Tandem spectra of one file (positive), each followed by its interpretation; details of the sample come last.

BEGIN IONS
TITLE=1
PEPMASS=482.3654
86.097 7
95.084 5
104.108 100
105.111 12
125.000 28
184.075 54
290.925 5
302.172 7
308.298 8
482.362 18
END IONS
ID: Probably LPC O-16:0, C24H52NO6P, as [M+H]+. Confidence 0.72. Elutes at 398 s.
Peak formulas, by exact mass: 86.097 = C5H12N+ | 104.108 = C5H14NO+ | 125.000 = C2H6O4P+ | 482.362 = C24H53NO6P+ (precursor)

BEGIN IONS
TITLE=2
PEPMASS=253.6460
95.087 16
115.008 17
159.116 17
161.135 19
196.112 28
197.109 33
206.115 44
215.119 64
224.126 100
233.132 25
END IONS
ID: No confident match or formula. Elutes at 335 s.

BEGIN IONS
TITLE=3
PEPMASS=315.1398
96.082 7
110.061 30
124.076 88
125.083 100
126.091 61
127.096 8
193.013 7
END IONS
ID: Candidate ion formulas, none certain: C14H23N2O4S+ (67% of fragment height). Elutes at 249 s.

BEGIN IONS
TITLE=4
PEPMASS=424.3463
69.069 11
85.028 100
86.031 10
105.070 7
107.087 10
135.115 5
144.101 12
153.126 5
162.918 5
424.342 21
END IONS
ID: Ion formula C25H46NO4+; adduct and structure open. This scan alone may not settle the call. Confidence 0.98. Elutes at 396 s.
Peak formulas, by exact mass: 69.069 = C5H9+ | 85.028 = C4H5O2+ | 105.070 = C8H9+ | 424.342 = C25H46NO4+ (precursor)

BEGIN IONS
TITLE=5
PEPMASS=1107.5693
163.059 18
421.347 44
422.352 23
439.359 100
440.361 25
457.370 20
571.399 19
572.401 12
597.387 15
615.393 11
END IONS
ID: [M+H]+ of C53H86O24; a weak lead is CC1(C)CC2C3=CCC4C5(C)CCC(OC6OC(C(=O)O)C(O)C(O)C6OC6OC(CO)C(O)C(O)C6OC6OC(CO)C(O)C(O)C6O)C(C)(CO)C5CCC4(C)C3(C)CCC2(C)C(OC2OCC(O)C(O)C2O)C1O or something close to it. Confidence 0.51. Elutes at 240 s.
Structure candidates for C53H86O24 [M+H]+, most likely first: Soyasaponin A2, CC1(C)CC2C3=CCC4C5(C)CCC(OC6OC(C(=O)O)C(O)C(O)C6OC6OC(CO)C(O)C(O)C6O)C(C)(CO)C5CCC4(C)C3(C)CCC2(C)C(OC2OCC(O)C(OC3OC(CO)C(O)C(O)C3O)C2O)C1O, p=17% | CC1(C)CC2C3=CCC4C5(C)CCC(OC6OC(C(=O)O)C(O)C(O)C6OC6OC(CO)C(O)C(O)C6OC6OC(CO)C(O)C(O)C6O)C(C)(CO)C5CCC4(C)C3(C)CCC2(C)C(OC2OCC(O)C(O)C2O)C1O, p=10% | CC1(C)CC2C3=CCC4C5(C)CCC(OC6OC(C(=O)O)C(O)C(O)C6OC6OC(CO)C(O)C(O)C6O)C(C)(CO)C5CCC4(C)C3(C)CCC2(C)C(OC2OCC(O)C(O)C2OC2OC(CO)C(O)C(O)C2O)C1O, p=7% | CC1(C)CC2C3=CCC4C5(C)CCC(OC6OC(C(=O)O)C(O)C(O)C6OC6OC(CO)C(O)C(O)C6OC6OC(CO)C(O)C(O)C6O)C(C)(CO)C5CCC4(C)C3(C)CCC2(C)C(O)C1OC1OCC(O)C(O)C1O (in silico), p=4% | something else, p=62%
Peak formulas, by exact mass: 421.347 = C30H45O+ | 439.359 = C30H47O2+ | 457.370 = C30H49O3+ | 615.393 = C36H55O8+

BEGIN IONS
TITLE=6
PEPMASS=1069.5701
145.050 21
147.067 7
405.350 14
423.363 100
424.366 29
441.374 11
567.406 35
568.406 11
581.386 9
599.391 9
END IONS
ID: Likely Soyasaponin bg, CC1=C(O)C(=O)CC(OC2CC(C)(C)CC3C4=CCC5C6(C)CCC(OC7OC(C(=O)O)C(O)C(O)C7OC7OC(CO)C(O)C(O)C7OC7OC(C)C(O)C(O)C7O)C(C)(CO)C6CCC5(C)C4(C)CCC23C)O1 or a close isomer (C54H84O21, [M+H]+). This scan alone may not settle the call. Confidence 0.80. Elutes at 335 s.
Structure candidates for C54H84O21 [M+H]+, most likely first: Soyasaponin bg, CC1=C(O)C(=O)CC(OC2CC(C)(C)CC3C4=CCC5C6(C)CCC(OC7OC(C(=O)O)C(O)C(O)C7OC7OC(CO)C(O)C(O)C7OC7OC(C)C(O)C(O)C7O)C(C)(CO)C6CCC5(C)C4(C)CCC23C)O1, p=46% | something else, p=54%
Peak formulas, by exact mass: 145.050 = C6H9O4+ | 147.067 = C6H11O4+ | 423.363 = C30H47O+ | 441.374 = C30H49O2+

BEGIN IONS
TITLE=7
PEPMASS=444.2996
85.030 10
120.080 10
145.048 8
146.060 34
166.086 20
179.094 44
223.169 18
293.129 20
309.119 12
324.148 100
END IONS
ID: Unknown. Elutes at 250 s.

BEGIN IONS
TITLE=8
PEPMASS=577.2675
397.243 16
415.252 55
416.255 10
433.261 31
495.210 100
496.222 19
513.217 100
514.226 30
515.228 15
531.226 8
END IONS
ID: [M+H]+ of C33H35FN2O6; a weak lead is para-Hydroxyatorvastatin, CC(C)c1c(C(=O)Nc2ccc(O)cc2)c(-c2ccccc2)c(-c2ccc(F)cc2)n1CCC(O)CC(O)CC(=O)O or something close to it. What was isolated is the M+2 isotope of that ion. Confidence 0.53. Elutes at 341 s.

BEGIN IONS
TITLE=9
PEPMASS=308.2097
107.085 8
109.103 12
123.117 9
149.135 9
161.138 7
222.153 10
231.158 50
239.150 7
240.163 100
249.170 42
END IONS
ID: Fragments with one fitting formula: 123.117 C9H15+. Elutes at 437 s.

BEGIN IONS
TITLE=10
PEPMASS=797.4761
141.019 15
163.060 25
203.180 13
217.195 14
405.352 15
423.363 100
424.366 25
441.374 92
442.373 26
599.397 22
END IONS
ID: [M+H]+ of C42H68O14; a weak lead is Soyasaponin III, CC1(C)CC(O)C2(C)CCC3(C)C(=CCC4C5(C)CCC(OC6OC(C(=O)O)C(O)C(O)C6OC6OC(CO)C(O)C(O)C6O)C(C)(CO)C5CCC43C)C2C1 or something close to it. Confidence 0.52. Elutes at 323 s.
Structure candidates for C42H68O14 [M+H]+, most likely first: Soyasaponin III, CC1(C)CC(O)C2(C)CCC3(C)C(=CCC4C5(C)CCC(OC6OC(C(=O)O)C(O)C(O)C6OC6OC(CO)C(O)C(O)C6O)C(C)(CO)C5CCC43C)C2C1, p=38% | CC1(C)CC2C3=CCC4C5(C)CCC(OC6OC(C(=O)O)C(O)C(O)C6OC6OC(CO)C(O)C(O)C6O)C(C)(CO)C5CCC4(C)C3(C)CCC2(C)CC1O, p=13% | something else, p=49%
Peak formulas, by exact mass: 141.019 = C6H5O4+ | 163.060 = C6H11O5+ | 203.180 = C15H23+ | 217.195 = C16H25+ | 405.352 = C30H45+ | 423.363 = C30H47O+ | 441.374 = C30H49O2+ | 599.397 = C36H55O7+

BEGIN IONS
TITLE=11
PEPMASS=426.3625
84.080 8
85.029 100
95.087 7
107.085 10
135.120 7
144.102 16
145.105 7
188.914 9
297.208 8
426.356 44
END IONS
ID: Ion formula C25H48NO4+; adduct and structure open. This scan alone may not settle the call. Confidence 0.95. Elutes at 418 s.
Peak formulas, by exact mass: 84.080 = C5H10N+ | 85.029 = C4H5O2+ | 144.102 = C7H14NO2+ | 426.356 = C25H48NO4+ (precursor)

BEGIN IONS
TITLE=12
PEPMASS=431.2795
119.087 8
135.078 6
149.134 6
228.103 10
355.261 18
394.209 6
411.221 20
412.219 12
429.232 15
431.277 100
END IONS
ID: Ion formula C24H40NaO5+; adduct and structure open. This scan alone may not settle the call. Elutes at 274 s.

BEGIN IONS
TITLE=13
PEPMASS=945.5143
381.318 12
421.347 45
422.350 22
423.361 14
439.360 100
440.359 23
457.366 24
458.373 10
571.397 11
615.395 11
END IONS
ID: Best ion formula, uncertain: C48H81O14S2+. This spectrum alone may not be enough to confirm it. Confidence 0.66. Elutes at 248 s.
Structure candidates for C24H40O7S [2M+H]+, most likely first: Ursodeoxycholic acid 3-sulfate, CC(CCC(=O)O)C1CCC2C3C(O)CC4CC(OS(=O)(=O)O)CCC4(C)C3CCC12C, p=8% | CC(CCC(=O)O)C1CCC2C3CCC4CC(OS(=O)(=O)O)CCC4(C)C3CC(O)C12C, p=7% | deoxycholic acid 12-sulfate, CC(CCC(=O)O)C1CCC2C3CCC4CC(O)CCC4(C)C3CC(OS(=O)(=O)O)C12C, p=3% | something else, p=82%
Peak formulas, by exact mass: 381.318 = C27H41O+ | 421.347 = C30H45O+ | 439.360 = C30H47O2+

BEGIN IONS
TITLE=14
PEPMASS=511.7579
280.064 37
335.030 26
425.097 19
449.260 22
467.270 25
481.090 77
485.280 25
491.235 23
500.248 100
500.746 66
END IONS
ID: Unknown. Elutes at 318 s.

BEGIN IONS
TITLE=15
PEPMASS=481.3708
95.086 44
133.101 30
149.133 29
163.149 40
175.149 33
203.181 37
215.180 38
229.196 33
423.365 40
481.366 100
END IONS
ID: Likely formula C30H50O3 ([M+Na]+, ion C30H50NaO3+). Confidence 0.85. Elutes at 438 s.
Peak formulas, by exact mass: 95.086 = C7H11+ | 133.101 = C10H13+ | 149.133 = C11H17+ | 163.149 = C12H19+ | 175.149 = C13H19+ | 203.181 = C15H23+ | 215.180 = C16H23+ | 229.196 = C17H25+ | 481.366 = C30H50NaO3+ (precursor)

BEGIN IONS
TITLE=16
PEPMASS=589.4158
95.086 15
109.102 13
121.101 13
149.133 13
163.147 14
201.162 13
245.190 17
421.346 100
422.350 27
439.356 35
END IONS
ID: Likely formula C35H56O7 ([M+H]+, ion C35H57O7+). Confidence 0.76. Elutes at 327 s.
Peak formulas, by exact mass: 95.086 = C7H11+ | 109.102 = C8H13+ | 121.101 = C9H13+ | 149.133 = C11H17+ | 245.190 = C17H25O+ | 421.346 = C30H45O+

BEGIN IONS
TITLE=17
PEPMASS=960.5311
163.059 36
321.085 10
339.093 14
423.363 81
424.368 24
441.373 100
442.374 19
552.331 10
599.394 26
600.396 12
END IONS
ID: Unknown. Elutes at 312 s.

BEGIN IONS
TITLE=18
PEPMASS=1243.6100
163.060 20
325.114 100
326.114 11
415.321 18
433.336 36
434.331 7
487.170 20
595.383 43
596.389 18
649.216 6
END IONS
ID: [M+H]+ of C57H94O29; a weak lead is CC1CCC2(OC1)OC1CC3C4CCC5CC(OC6OC(CO)C(O)C(OC7OC(CO)C(OC8OC(CO)C(O)C(OC9OC(CO)C(O)C(O)C9O)C8OC8OC(CO)C(O)C(O)C8O)C(O)C7O)C6O)C(O)CC5(C)C4CCC3(C)C1C2C or something close to it. Confidence 0.52. Elutes at 326 s.
Structure candidates for C57H94O29 [M+H]+, most likely first: CC1=C(CCC(C)COC2OC(CO)C(O)C(O)C2O)OC2CC3C4CCC5CC(OC6OC(CO)C(OC7OC(CO)C(O)C(OC8OC(CO)C(O)C(O)C8O)C7OC7OC(CO)C(O)C(O)C7O)C(O)C6O)C(O)CC5(C)C4CCC3(C)C12, p=7% | CC1CCC2(OC1)OC1CC3C4CCC5CC(OC6OC(CO)C(O)C(OC7OC(CO)C(OC8OC(CO)C(O)C(OC9OC(CO)C(O)C(O)C9O)C8OC8OC(CO)C(O)C(O)C8O)C(O)C7O)C6O)C(O)CC5(C)C4CCC3(C)C1C2C, p=6% | CC1CCC2(OC1)OC1CC3C4CCC5CC(OC6OC(CO)C(OC7OC(CO)C(O)C(OC8OC(CO)C(O)C(OC9OC(CO)C(O)C(O)C9O)C8O)C7OC7OC(CO)C(O)C(O)C7O)C(O)C6O)C(O)CC5(C)C4CCC3(C)C1C2C, p=3% | something else, p=84%
Peak formulas, by exact mass: 163.060 = C6H11O5+ | 325.114 = C12H21O10+ | 415.321 = C27H43O3+ | 487.170 = C36H23O2+

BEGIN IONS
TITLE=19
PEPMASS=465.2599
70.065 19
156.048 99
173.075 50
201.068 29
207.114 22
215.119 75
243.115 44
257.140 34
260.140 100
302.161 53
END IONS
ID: Fragments with one fitting formula: 70.065 C4H8N+. Elutes at 192 s.

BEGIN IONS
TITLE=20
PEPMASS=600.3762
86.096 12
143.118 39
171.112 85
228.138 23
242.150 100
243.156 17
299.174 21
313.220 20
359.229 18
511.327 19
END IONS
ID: Likely formula C27H49N7O8 ([M+H]+, ion C27H50N7O8+). Confidence 0.89. Elutes at 204 s.
Peak formulas, by exact mass: 86.096 = C5H12N+ | 143.118 = C7H15N2O+ | 171.112 = C8H15N2O2+ | 242.150 = C11H20N3O3+ | 313.220 = C10H29N6O5+ | 359.229 = C16H31N4O5+

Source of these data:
Organism: Homo sapiens
Instrument: maXis
Preparation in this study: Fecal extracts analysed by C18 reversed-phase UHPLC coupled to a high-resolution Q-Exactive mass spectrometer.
Material: feces
Clinical group: Crohn's disease
Dataset: IBD Severity Part 2 Human Samples
